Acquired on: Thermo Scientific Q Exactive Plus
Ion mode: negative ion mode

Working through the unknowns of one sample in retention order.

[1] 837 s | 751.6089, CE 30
m/z 375.2900 100 = C24H39O3- | 376.2933 12
-> Best ion formula, uncertain: C45H83O8-. Confidence 0.54.

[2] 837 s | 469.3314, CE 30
m/z 355.2648 1 = C24H35O2- | 425.3420 6 = C29H45O2- (loss of CO2) | 469.3318 100 = C30H45O4- precursor
-> Likely formula C30H46O4 ([M-H]-, ion C30H45O4-). Confidence 0.71.
Chance of each structure for C30H46O4 [M-H]-: enoxolone, CC1(C(=O)O)CCC2(C)CCC3(C)C(=CC(=O)C4C5(C)CCC(O)C(C)(C)C5CCC43C)C2C1: 0.16 | CC(=CCCC(C)C1CCC2(C)C3=CCC4C(C)(C)C(=O)CCC4(C)C3C(O)CC12C)C(=O)O: 0.04 | 11-Keto-beta-boswellic acid, CC1CCC2(C)CCC3(C)C(=CC(=O)C4C5(C)CCC(O)C(C)(C(=O)O)C5CCC43C)C2C1C: 0.03 | none of these: 0.77

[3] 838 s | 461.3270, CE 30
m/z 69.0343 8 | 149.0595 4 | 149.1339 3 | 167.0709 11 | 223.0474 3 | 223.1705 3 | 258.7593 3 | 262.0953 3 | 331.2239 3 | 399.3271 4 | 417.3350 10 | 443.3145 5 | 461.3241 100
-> Losses from the precursor: H2O to 443.3145, CO2 to 417.3350.

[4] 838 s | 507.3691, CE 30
m/z 68.0815 9 | 78.9589 3 | 83.0501 2 = C5H7O- | 115.0400 2 = C5H7O3- | 145.0507 2 = C6H9O4- | 152.9957 7 | 156.1478 1 | 279.2328 19 = C18H31O2- | 280.2372 1 | 361.3106 2 = C24H41O2- | 463.3786 4 = C29H51O4- (loss of CO2) | 471.3516 2 | 481.8748 1 | 489.3592 11 = C30H49O5- (loss of H2O) | 507.3694 100 = C30H51O6- precursor
-> Best ion formula, uncertain: C30H51O6-. Confidence 0.58.

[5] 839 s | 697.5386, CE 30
m/z 105.0223 5 | 115.0104 6 | 299.2593 85 = C18H35O3- | 375.2900 61 = C24H39O3- | 697.5406 100 = C42H74NaO6- precursor
-> Best ion formula, uncertain: C42H74NaO6-. This ion alone may not settle the call. Confidence 0.78.

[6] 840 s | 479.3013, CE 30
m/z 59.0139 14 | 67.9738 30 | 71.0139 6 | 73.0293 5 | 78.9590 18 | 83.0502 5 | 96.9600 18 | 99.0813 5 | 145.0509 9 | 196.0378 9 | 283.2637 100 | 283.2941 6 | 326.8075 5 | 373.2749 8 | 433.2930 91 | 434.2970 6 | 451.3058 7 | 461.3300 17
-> Unassigned. The spectrum may be mixed.

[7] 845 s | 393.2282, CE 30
m/z 50.0728 1 | 59.9104 2 | 59.9136 2 | 63.0158 1 | 100.1030 2 | 121.0292 17 = C7H5O2- | 124.0060 2 | 242.2419 2 | 249.1117 2 | 325.1825 2 = C21H25O3- (loss of CH8O3) | 349.2362 4 | 393.2274 100 = C22H33O6- precursor
-> Best ion formula, uncertain: C22H33O6-. A better scan would help confirm this. Confidence 0.81.

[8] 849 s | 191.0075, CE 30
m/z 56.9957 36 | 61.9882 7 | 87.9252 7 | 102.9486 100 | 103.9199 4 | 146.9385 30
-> Best ion formula, uncertain: C6H4N2NaO4-. This ion alone may not settle the call. Some main peaks are unassigned, so the spectrum may be mixed.

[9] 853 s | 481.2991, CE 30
m/z 54.9459 1 | 59.0135 1 = C2H3O2- | 80.0676 1 | 96.9600 8 = HO4S- | 103.1286 1 | 257.1759 2 = C14H25O4- | 332.8037 1 | 385.3497 1 | 395.4040 1 | 396.8564 1 | 463.3415 1 | 481.2970 100 = C27H45O5S- precursor
-> Likely formula C27H46O5S ([M-H]-, ion C27H45O5S-). Likely class: Steroids and steroid derivatives. Confidence 0.74.
Chance of each structure for C27H46O5S [M-H]-: larsucosterol, CC(CCCC(C)(C)O)C1CCC2C3CC=C4CC(OS(=O)(=O)O)CCC4(C)C3CCC12C: 0.43 | hydroxycholesterol 24-sulfate, CC(C)C(CCC(C)C1CCC2C3CC=C4CC(O)CCC4(C)C3CCC12C)OS(=O)(=O)O: 0.06 | hydroxycholesterol 3-sulfate, CC(C)C(O)CCC(C)C1CCC2C3CC=C4CC(OS(=O)(=O)O)CCC4(C)C3CCC12C: 0.05 | none of these: 0.46

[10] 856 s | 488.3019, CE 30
m/z 56.0263 6 | 61.9882 24 | 84.0091 100 = C3H2NO2- | 137.1597 6 | 149.0611 10 = C9H9O2- | 151.1673 7 | 188.8339 8 | 272.2496 8 | 378.3990 8 | 445.3695 9
-> Best ion formula, uncertain: C28H42NO6-. Confidence 0.51.

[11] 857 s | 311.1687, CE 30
m/z 67.9010 3 | 74.0247 2 | 183.0118 6 = C8H7O3S- | 184.0196 4 = C8H8O3S-• | 216.0094 1 | 311.1684 100 = C17H27O3S- precursor
-> Likely formula C17H28O3S ([M-H]-, ion C17H27O3S-). Likely class: Benzene and substituted derivatives. Confidence 0.74.
Chance of each structure for C17H28O3S [M-H]-: 4-undecan-3-ylbenzenesulfonic acid, CCCCCCCCC(CC)c1ccc(S(=O)(=O)O)cc1: 0.28 | 4-undecylbenzenesulfonic acid, CCCCCCCCCCCc1ccc(S(=O)(=O)O)cc1: 0.14 | 4-undecan-2-ylbenzenesulfonic acid, CCCCCCCCCC(C)c1ccc(S(=O)(=O)O)cc1: 0.11 | C11-LAS, CCCCCCC(CCCC)c1ccc(S(=O)(=O)O)cc1: 0.05 | 4-(7-methyldecan-2-yl)benzenesulfonic acid, CCCC(C)CCCCC(C)c1ccc(S(=O)(=O)O)cc1: 0.04 | none of these: 0.38

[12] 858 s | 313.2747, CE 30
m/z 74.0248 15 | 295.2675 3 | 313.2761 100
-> Best ion formula, uncertain: C19H37O3-. A better scan would help confirm this.

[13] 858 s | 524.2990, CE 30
m/z 78.9589 31 = O3P- | 96.9694 2 | 152.9956 100 = C3H6O5P- | 171.0063 4 | 408.0867 2 | 437.2673 36 = C21H42O7P- (loss of C3H5NO2) | 524.2993 38 = C24H47NO9P- precursor
-> A weak lead: LPS 18:0, C24H48NO9P, [M-H]-. Confidence 0.65.

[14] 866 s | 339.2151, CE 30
m/z 225.2222 38 = C15H29O- | 226.2252 2 | 271.2276 100 = C16H31O3- (loss of CHNaO2) | 272.2311 6 | 339.2158 28 = C17H32NaO5- precursor
-> [M-H+HCOONa]- of C16H32O3; a weak lead is hydroxyhexadecanoate, CCCCCCCCCCCCCCC(O)C(=O)O or something close to it. This ion alone may not settle the call. Confidence 0.57.

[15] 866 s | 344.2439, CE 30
m/z 111.8743 5 | 136.9527 5 | 219.8807 7 | 225.2224 19 = C15H29O- | 271.2274 100 = C16H31O3- (loss of C2H3NO2)
-> Best ion formula, uncertain: C18H34NO5-. Confidence 0.83.
Chance of each structure for C16H31NO3 [M+CH3COO]-: Gly-C14:0, CCCCCCCCCCCCCC(=O)NCC(=O)O: 0.14 | none of these: 0.86

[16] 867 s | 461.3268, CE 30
m/z 67.1000 1 | 69.0346 12 = C4H5O- | 163.0759 4 = C10H11O2- | 167.8388 1 | 169.9772 2 | 266.3354 1 | 333.2799 3 = C22H37O2- | 345.2809 2 = C23H37O2- | 347.2964 2 = C23H39O2- | 365.3058 4 = C23H41O3- (loss of C5H4O2) | 417.3346 2 | 441.3533 2 | 461.3259 100 = C28H45O5- precursor
-> Best ion formula, uncertain: C28H45O5-. Confidence 0.85.
Chance of each structure for C28H46O5 [M-H]-: CC(=CCCC(C)C1CCC2C3C(O)CC4CC(O)CC(C)C4(C)C3CC(O)C12C)C(=O)O: 0.17 | CC(C)C(C=CC(C)C1CCC2C3C(O)CC4CC(O)CCC4(C)C3CC(O)C12C)C(=O)O: 0.05 | none of these: 0.78

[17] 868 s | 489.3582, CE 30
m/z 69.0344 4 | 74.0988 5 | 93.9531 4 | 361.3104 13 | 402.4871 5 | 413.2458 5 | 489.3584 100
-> Best ion formula, uncertain: C30H49O5-.

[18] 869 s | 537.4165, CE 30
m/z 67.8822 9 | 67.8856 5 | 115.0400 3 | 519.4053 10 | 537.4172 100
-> The ion is C32H57O6-.

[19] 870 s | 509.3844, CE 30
m/z 55.9754 2 | 115.1090 2 | 132.8453 3 | 232.0099 2 | 285.2065 6 = C16H29O4- | 373.2727 5 | 441.2594 3 | 491.3742 16 = C30H51O5- (loss of H2O) | 509.3840 100 = C30H53O6- precursor
-> Best ion formula, uncertain: C30H53O6-. Confidence 0.73.

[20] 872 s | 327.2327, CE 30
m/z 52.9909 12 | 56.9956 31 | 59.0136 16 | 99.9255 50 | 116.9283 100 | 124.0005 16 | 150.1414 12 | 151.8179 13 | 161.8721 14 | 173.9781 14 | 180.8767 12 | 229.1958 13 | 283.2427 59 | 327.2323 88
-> The ion is C22H31O2-.

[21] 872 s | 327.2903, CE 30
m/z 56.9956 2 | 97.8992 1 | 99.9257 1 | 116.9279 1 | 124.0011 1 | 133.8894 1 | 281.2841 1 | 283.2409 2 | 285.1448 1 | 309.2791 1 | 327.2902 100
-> The ion is C20H39O3-.

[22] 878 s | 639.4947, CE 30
m/z 71.0581 6 | 74.0248 22 = C2H4NO2- | 87.0562 16 = C3H7N2O- | 99.0564 24 = C4H7N2O- | 104.0351 10 = C3H6NO3- | 113.0356 14 = C4H5N2O2- | 117.0663 7 = C4H9N2O2- | 131.0462 15 = C4H7N2O3- | 241.2174 50 = C15H29O2- | 242.2210 5 | 292.2290 15 = C18H30NO2- | 310.2392 8 = C18H32NO3- | 323.2709 6 = C19H35N2O2- | 335.2720 20 = C20H35N2O2- | 367.2600 42 = C20H35N2O4- | 397.2719 16 = C21H37N2O5- | 398.2730 5 | 639.4957 100 = C36H67N2O7- precursor
-> [M-H]- of C36H68N2O7; a weak lead is Topostin D (D640), CCCCCCCCCCCCCC(CC(=O)NCC(=O)NC(CO)C(=O)O)OC(=O)CCCCCCCCCCCC(C)C or something close to it. Likely class: Carboxylic acids and derivatives. Confidence 0.52.
Chance of each structure for C36H68N2O7 [M-H]-: CC(C)CCCCCCCCCCCC(=O)OC(CCCCCCCCCCC(C)C)CC(=O)NCC(=O)NC(CO)C(=O)O: 0.24 | NAGlySer 15:0/16:0, CCCCCCCCCCCCCCC(=O)OC(CCCCCCCC)CCCCCCC(=O)NCC(=O)NC(CO)C(=O)O: 0.16 | Topostin D (D640), CCCCCCCCCCCCCC(CC(=O)NCC(=O)NC(CO)C(=O)O)OC(=O)CCCCCCCCCCCC(C)C: 0.08 | none of these: 0.52

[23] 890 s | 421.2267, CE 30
m/z 80.9651 100 = HO3S- | 421.2254 44 = C20H37O7S- precursor
-> Likely formula C20H38O7S ([M-H]-, ion C20H37O7S-). Likely class: Fatty Acyls. A better scan would help confirm this. Confidence 0.81.
Chance of each structure for C20H38O7S [M-H]-: Docusate, CCCCC(CC)COC(=O)CC(C(=O)OCC(CC)CCCC)S(=O)(=O)O: 0.27 | 1,4-dioctoxy-1,4-dioxobutane-2-sulfonic acid, CCCCCCCCOC(=O)CC(C(=O)OCCCCCCCC)S(=O)(=O)O: 0.08 | none of these: 0.65

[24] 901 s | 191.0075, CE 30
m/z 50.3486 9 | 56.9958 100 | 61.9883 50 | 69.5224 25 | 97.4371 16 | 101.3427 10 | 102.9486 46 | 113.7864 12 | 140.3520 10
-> Best ion formula, uncertain: C6H4N2NaO4-. This ion alone may not settle the call.

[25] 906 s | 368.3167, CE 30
m/z 130.0871 100 = C6H12NO2- | 324.3264 6 = C21H42NO- (loss of CO2) | 368.3166 80 = C22H42NO3- precursor
-> [M-H]- of C22H43NO3; a weak lead is Leu-C16:0, CCCCCCCCCCCCCCCC(=O)NC(CC(C)C)C(=O)O or something close to it. Likely class: Carboxylic acids and derivatives. Confidence 0.51.
Chance of each structure for C22H43NO3 [M-H]-: Leu-C16:0, CCCCCCCCCCCCCCCC(=O)NC(CC(C)C)C(=O)O: 0.51 | N-Palmitoyl isoleucine, CCCCCCCCCCCCCCCC(=O)NC(C(=O)O)C(C)CC: 0.14 | 6-(hexadecanoylamino)hexanoic acid, CCCCCCCCCCCCCCCC(=O)NCCCCCC(=O)O: 0.09 | 2-(hexadecanoylamino)hexanoic acid, CCCCCCCCCCCCCCCC(=O)NC(CCCC)C(=O)O: 0.04 | none of these: 0.22
